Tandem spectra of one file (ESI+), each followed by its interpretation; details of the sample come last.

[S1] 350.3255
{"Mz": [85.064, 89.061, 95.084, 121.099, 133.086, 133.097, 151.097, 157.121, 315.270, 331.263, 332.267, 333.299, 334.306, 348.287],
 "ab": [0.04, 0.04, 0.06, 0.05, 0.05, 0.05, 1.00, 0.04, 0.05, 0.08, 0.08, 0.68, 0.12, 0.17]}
Tentative composition C19H44NO4+. A better scan would help confirm this. Retention time: 430 s.
Annotated peaks: 85.064 = C5H9O+ | 95.084 = C7H11+ | 151.097 = C6H15O4+ | 333.299 = C19H41O4+ (loss of NH3)
Possible structures for C19H40O4 [M+NH4]+ (probability): 2-[2-(2-tridecoxyethoxy)ethoxy]ethanol, CCCCCCCCCCCCCOCCOCCOCCO, p=24% | 2-[2-(2-tridecan-2-yloxyethoxy)ethoxy]ethanol, CCCCCCCCCCCC(C)OCCOCCOCCO, p=5% | other, p=71%

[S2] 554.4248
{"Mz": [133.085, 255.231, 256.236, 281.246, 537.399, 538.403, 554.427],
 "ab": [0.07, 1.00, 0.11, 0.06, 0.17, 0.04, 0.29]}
Likely CCCCCCCCCCCCCC(=O)OCCOCCOCCOCCOCCOCCOCCO or a close isomer (C28H56O9, [M+NH4]+). Class: Fatty Acyls. Retention time: 432 s.
Annotated peaks: 133.085 = C6H13O3+ | 255.231 = C16H31O2+ | 281.246 = C18H33O2+ | 537.399 = C28H57O9+ (loss of NH3) | 554.427 = precursor
Possible structures for C28H56O9 [M+NH4]+ (probability): CCCCCCCCCCCCCC(=O)OCCOCCOCCOCCOCCOCCOCCO, p=74% | other, p=26%

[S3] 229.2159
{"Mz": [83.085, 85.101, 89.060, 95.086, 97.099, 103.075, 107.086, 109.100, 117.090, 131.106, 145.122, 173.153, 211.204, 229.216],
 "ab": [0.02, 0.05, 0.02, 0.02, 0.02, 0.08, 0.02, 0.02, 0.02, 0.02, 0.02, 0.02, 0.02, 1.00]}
C14H29O2+; most likely C14H28O2 as [M+H]+. No structure assigned. A better scan would help confirm this. Retention time: 434 s.
Annotated peaks: 83.085 = C6H11+ | 85.101 = C6H13+ | 95.086 = C7H11+ | 103.075 = C5H11O2+ | 107.086 = C8H11+ | 131.106 = C7H15O2+ (loss of C7H14) | 145.122 = C8H17O2+ (loss of C6H12) | 173.153 = C10H21O2+ (loss of C4H8) | 211.204 = C14H27O+ (loss of H2O) | 229.216 = precursor
Possible structures for C14H28O2 [M+H]+ (probability): Methyl tridecanoate, CCCCCCCCCCCCC(=O)OC, p=31% | Ethyl dodecanoate, CCCCCCCCCCCC(=O)OCC, p=6% | Dodecyl acetate, CCCCCCCCCCCCOC(C)=O, p=4% | other, p=59%

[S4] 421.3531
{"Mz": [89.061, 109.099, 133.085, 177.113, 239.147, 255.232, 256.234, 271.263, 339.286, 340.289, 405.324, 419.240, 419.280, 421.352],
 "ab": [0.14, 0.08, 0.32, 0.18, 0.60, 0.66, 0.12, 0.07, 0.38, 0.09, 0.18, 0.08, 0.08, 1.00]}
Ion formula C23H49O6+; adduct and structure open. A better scan would help confirm this. Retention time: 434 s.

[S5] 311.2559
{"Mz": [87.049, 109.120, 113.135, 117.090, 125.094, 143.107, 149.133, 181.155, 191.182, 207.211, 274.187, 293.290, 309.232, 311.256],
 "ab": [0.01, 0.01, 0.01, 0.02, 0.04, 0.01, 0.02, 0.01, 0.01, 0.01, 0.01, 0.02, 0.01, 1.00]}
Ion formula C17H36NaO3+; adduct and structure open. Another ion of the same compound would help confirm this. Retention time: 437 s.

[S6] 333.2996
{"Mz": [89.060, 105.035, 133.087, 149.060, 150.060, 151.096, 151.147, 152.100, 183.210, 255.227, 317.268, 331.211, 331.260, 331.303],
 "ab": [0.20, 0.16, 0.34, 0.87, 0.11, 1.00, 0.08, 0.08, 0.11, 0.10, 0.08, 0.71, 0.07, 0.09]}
C19H41O4+; most likely C19H40O4 as [M+H]+. No structure assigned. Retention time: 437 s.

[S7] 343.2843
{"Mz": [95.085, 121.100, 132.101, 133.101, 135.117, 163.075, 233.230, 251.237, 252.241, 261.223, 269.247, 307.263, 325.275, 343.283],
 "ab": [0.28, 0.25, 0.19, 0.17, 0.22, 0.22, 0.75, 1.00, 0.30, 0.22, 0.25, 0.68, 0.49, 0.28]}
A weak lead: MG 17:1, C20H38O4, [M+H]+. Retention time: 438 s.
Annotated peaks: 95.085 = C7H11+ | 121.100 = C9H13+ | 133.101 = C10H13+ | 135.117 = C10H15+ | 251.237 = C17H31O+ (loss of C3H8O3) | 261.223 = C18H29O+ (loss of C2H10O3) | 269.247 = C17H33O2+ (loss of C3H6O2) | 307.263 = C20H35O2+ (loss of 2 H2O) | 325.275 = C20H37O3+ (loss of H2O) | 343.283 = precursor

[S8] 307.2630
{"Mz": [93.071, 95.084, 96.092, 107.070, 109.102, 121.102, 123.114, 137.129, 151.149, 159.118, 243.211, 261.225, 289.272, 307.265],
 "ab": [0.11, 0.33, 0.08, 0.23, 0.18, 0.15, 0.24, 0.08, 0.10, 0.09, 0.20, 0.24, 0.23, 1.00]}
Ion formula C20H35O2+; adduct and structure open. Retention time: 438 s.

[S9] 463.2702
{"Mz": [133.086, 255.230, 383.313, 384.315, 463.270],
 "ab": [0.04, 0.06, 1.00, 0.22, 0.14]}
Tentatively 2-[2-(2-pentadecoxyethoxy)ethoxy]ethyl hydrogen sulfate, CCCCCCCCCCCCCCCOCCOCCOCCOS(=O)(=O)O or a related isomer (C21H44O7S, [M+Na]+). Class: Organic sulfuric acids and derivatives. Retention time: 439 s.
Annotated peaks: 133.086 = C6H13O3+ | 255.230 = C16H31O2+ | 383.313 = C21H44NaO4+ (loss of SO3) | 463.270 = precursor
Possible structures for C21H44O7S [M+Na]+ (probability): 2-[2-(2-pentadecoxyethoxy)ethoxy]ethyl hydrogen sulfate, CCCCCCCCCCCCCCCOCCOCCOCCOS(=O)(=O)O, p=69% | other, p=31%

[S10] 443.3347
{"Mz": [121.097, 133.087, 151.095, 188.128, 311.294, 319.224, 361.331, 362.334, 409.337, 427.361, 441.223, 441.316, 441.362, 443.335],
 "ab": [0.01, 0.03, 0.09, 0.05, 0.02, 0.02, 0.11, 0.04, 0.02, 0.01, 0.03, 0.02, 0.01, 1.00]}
C23H48NaO6+; most likely C23H48O6 as [M+Na]+. No structure assigned. Another ion of the same compound would help confirm this. Retention time: 440 s.
Annotated peaks: 151.095 = C6H15O4+ | 311.294 = C20H39O2+ | 361.331 = C21H45O4+ (loss of C2H3NaO2) | 443.335 = precursor

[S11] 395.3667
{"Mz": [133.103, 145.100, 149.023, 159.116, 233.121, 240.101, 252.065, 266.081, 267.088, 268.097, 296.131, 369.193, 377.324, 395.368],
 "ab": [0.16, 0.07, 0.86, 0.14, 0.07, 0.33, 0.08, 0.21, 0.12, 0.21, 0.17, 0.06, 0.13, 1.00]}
Tentative composition C29H47+. A better scan would help confirm this. Much of the strong signal is not assigned to this ion. Retention time: 444 s.

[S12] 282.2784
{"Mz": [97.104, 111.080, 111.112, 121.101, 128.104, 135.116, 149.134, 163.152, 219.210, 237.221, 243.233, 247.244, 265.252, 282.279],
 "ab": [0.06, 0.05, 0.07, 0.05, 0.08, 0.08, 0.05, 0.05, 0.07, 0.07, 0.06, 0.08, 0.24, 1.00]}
Ion formula C18H36NO+; adduct and structure open. Retention time: 451 s.

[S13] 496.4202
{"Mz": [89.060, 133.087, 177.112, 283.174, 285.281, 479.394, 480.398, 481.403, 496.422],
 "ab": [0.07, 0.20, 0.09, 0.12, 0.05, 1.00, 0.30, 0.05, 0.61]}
Tentatively 3,6,9,12,15,18-Hexaoxadotriacontan-1-ol, CCCCCCCCCCCCCCOCCOCCOCCOCCOCCOCCO or a related isomer (C26H54O7, [M+NH4]+). Class: Organooxygen compounds. Retention time: 453 s.
Annotated peaks: 283.174 = C12H27O7+ | 479.394 = C26H55O7+ (loss of NH3) | 496.422 = precursor
Possible structures for C26H54O7 [M+NH4]+ (probability): 3,6,9,12,15,18-Hexaoxadotriacontan-1-ol, CCCCCCCCCCCCCCOCCOCCOCCOCCOCCOCCO, p=67% | other, p=33%

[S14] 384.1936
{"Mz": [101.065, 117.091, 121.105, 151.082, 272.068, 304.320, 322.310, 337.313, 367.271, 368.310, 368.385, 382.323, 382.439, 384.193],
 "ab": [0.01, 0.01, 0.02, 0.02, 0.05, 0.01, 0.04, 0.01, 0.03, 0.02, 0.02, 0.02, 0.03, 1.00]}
Tentative composition C24H27NNaO2+. Another ion of the same compound would help confirm this. Retention time: 453 s.

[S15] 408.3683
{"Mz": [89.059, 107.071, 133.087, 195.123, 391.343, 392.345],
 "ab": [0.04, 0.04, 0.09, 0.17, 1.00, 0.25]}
Tentatively 2-[2-[2-(2-tetradecoxyethoxy)ethoxy]ethoxy]ethanol, CCCCCCCCCCCCCCOCCOCCOCCOCCO or a related isomer (C22H46O5, [M+NH4]+). Retention time: 457 s.
Annotated peaks: 107.071 = C4H11O3+ | 195.123 = C8H19O5+ | 391.343 = C22H47O5+ (loss of NH3)
Possible structures for C22H46O5 [M+NH4]+ (probability): 2-[2-[2-(2-tetradecoxyethoxy)ethoxy]ethoxy]ethanol, CCCCCCCCCCCCCCOCCOCCOCCOCCO, p=62% | other, p=38%

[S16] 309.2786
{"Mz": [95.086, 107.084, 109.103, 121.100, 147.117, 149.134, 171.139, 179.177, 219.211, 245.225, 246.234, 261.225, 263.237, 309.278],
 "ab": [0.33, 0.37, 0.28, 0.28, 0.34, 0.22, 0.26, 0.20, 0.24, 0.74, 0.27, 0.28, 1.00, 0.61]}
A weak lead: FA 18:2 ethyl ester, C20H36O2, [M+H]+. Retention time: 458 s.
Annotated peaks: 95.086 = C7H11+ | 107.084 = C8H11+ | 147.117 = C11H15+ | 149.134 = C11H17+ | 171.139 = C10H19O2+ | 219.211 = C16H27+ (loss of C4H10O2) | 245.225 = C18H29+ (loss of C2H8O2) | 246.234 = C18H30+• | 263.237 = C18H31O+ (loss of C2H6O) | 309.278 = precursor

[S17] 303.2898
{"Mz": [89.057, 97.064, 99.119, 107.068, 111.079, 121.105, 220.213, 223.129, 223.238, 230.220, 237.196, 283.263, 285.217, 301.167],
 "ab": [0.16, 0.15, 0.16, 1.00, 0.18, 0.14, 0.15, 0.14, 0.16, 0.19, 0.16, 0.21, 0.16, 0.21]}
Tentative composition C18H39O3+. Retention time: 460 s.

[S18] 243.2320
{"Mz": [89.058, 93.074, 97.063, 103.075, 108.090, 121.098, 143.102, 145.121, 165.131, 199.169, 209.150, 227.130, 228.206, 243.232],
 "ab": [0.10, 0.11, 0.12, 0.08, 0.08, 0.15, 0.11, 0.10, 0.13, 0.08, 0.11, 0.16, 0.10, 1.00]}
C15H31O2+; most likely C15H30O2 as [M+H]+. No structure assigned. Retention time: 461 s.

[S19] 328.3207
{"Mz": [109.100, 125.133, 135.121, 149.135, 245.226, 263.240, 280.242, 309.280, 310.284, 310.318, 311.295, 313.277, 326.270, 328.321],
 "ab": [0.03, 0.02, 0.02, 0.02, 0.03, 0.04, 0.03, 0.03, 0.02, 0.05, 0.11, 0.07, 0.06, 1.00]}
Ion formula C20H42NO2+; adduct and structure open. Retention time: 463 s.

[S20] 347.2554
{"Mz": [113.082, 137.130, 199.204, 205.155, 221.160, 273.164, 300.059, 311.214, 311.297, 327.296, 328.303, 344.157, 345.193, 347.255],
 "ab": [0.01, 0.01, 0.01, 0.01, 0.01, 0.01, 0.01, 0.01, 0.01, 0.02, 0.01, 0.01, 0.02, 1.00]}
Tentative composition C20H36NaO3+. Another ion of the same compound would help confirm this. Retention time: 466 s.

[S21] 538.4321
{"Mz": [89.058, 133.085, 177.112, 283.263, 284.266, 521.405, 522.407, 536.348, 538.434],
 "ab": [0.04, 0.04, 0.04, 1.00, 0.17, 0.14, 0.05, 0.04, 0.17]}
Likely CCCCCCCCCCCCCCCC(=O)OCCOCCOCCOCCOCCOCCO or a close isomer (C28H56O8, [M+NH4]+). Class: Fatty Acyls. Retention time: 472 s.
Annotated peaks: 283.263 = C18H35O2+ | 521.405 = C28H57O8+ (loss of NH3) | 538.434 = precursor
Possible structures for C28H56O8 [M+NH4]+ (probability): CCCCCCCCCCCCCCCC(=O)OCCOCCOCCOCCOCCOCCO, p=71% | other, p=29%

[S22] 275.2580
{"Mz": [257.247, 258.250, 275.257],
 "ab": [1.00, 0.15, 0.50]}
C16H35O3+; most likely C16H34O3 as [M+H]+. No structure assigned. Retention time: 474 s.
Annotated peaks: 257.247 = C16H33O2+ (loss of H2O) | 275.257 = precursor

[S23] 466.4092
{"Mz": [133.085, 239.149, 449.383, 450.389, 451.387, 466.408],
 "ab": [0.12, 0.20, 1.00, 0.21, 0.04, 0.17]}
Tentatively CCCCCCCCCCCCCCCOCCOCCOCCOCCOCCO or a related isomer (C25H52O6, [M+NH4]+). Retention time: 476 s.
Annotated peaks: 239.149 = C10H23O6+ | 449.383 = C25H53O6+ (loss of NH3) | 466.408 = precursor
Possible structures for C25H52O6 [M+NH4]+ (probability): CCCCCCCCCCCCCCCOCCOCCOCCOCCOCCO, p=58% | other, p=42%

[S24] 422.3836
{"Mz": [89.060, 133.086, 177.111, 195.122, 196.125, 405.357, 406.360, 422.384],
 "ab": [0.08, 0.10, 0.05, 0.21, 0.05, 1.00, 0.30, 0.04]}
Tentatively 2-[2-[2-(2-pentadecoxyethoxy)ethoxy]ethoxy]ethanol, CCCCCCCCCCCCCCCOCCOCCOCCOCCO or a related isomer (C23H48O5, [M+NH4]+). Class: Organooxygen compounds. Retention time: 477 s.
Annotated peaks: 195.122 = C8H19O5+ | 405.357 = C23H49O5+ (loss of NH3) | 422.384 = precursor
Possible structures for C23H48O5 [M+NH4]+ (probability): 2-[2-[2-(2-pentadecoxyethoxy)ethoxy]ethoxy]ethanol, CCCCCCCCCCCCCCCOCCOCCOCCOCCO, p=65% | other, p=35%

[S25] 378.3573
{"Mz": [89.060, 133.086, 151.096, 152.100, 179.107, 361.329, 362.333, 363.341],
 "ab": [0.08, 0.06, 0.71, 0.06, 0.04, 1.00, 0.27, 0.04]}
Tentatively 2-[2-(2-pentadecoxyethoxy)ethoxy]ethanol, CCCCCCCCCCCCCCCOCCOCCOCCO or a related isomer (C21H44O4, [M+NH4]+). Retention time: 478 s.
Annotated peaks: 151.096 = C6H15O4+ | 361.329 = C21H45O4+ (loss of NH3)
Possible structures for C21H44O4 [M+NH4]+ (probability): 2-[2-(2-pentadecoxyethoxy)ethoxy]ethanol, CCCCCCCCCCCCCCCOCCOCCOCCO, p=61% | other, p=39%

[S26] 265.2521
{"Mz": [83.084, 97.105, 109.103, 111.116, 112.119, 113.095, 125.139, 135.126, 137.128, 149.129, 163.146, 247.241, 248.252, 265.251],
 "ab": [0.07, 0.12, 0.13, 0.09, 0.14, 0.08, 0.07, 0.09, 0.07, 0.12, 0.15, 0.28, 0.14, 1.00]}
Ion formula C18H33O+; adduct and structure open. Retention time: 483 s.

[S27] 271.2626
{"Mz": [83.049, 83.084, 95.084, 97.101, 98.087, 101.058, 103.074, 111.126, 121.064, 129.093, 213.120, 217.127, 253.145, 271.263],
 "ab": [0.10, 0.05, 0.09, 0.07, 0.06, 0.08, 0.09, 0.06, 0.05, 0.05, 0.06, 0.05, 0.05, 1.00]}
Tentative composition C17H35O2+. Retention time: 487 s.

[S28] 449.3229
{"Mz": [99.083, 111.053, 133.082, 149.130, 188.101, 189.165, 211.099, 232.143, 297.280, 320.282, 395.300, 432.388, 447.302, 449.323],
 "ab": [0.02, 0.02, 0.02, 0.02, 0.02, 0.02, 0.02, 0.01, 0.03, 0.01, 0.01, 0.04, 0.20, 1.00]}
No confident formula. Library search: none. Retention time: 487 s.

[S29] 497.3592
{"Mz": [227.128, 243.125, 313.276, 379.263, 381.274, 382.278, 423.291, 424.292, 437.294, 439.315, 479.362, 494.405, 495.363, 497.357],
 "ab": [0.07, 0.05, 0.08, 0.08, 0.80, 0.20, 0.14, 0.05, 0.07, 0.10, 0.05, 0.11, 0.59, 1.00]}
Tentative composition C30H50NaO4+. Retention time: 489 s.

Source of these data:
Study organism: Homo sapiens
Acquired on: maXis
Preparation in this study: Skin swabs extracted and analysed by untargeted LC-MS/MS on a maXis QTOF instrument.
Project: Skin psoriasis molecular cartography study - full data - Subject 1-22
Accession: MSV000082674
